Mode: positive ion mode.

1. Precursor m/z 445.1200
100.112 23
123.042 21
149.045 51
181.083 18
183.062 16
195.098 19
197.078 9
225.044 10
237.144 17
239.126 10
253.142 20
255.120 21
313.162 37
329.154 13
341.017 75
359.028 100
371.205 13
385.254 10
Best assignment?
Small ions: 100.112 C6H14N+. RT = 87.9 min

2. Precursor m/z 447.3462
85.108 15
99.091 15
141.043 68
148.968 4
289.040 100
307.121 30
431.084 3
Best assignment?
Best ion formula, uncertain: C28H47O4+. A better scan would help confirm this. Much of the strong signal is not assigned to this ion. RT = 89.7 min

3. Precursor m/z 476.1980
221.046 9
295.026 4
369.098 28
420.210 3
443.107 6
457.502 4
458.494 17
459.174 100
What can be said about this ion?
Candidate ion formulas, none certain: C27H30N3O3S+, score 0.39. RT = 89.2 min

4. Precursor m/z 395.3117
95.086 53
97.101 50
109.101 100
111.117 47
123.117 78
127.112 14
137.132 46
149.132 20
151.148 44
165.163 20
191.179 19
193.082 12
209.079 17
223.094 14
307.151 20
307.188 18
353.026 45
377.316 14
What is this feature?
Small ions: 123.117 C9H15+, 109.101 C8H13+, 95.086 C7H11+. RT = 88.0 min

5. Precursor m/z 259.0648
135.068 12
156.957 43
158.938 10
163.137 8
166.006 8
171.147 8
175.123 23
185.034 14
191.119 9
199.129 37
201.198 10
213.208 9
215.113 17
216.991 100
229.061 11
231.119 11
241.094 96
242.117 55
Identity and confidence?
Not annotated. RT = 88.6 min

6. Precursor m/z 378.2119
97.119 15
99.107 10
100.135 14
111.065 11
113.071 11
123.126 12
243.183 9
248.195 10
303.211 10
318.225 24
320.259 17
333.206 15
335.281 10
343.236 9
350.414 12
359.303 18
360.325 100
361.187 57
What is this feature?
Losses from the precursor: NH3 to 361.187. Small ions: 113.071 C5H9N2O+. RT = 88.3 min

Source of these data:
Organism: Mus musculus
MS platform: LTQ Orbitrap Velos
Study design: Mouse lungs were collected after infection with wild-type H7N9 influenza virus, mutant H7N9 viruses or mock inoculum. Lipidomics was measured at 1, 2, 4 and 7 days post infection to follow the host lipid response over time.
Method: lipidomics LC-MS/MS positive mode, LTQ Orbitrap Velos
Time: 1 days
Material: lung
Title: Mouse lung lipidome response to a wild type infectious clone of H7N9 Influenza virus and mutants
Keywords: omics, lipidomics, H7N9
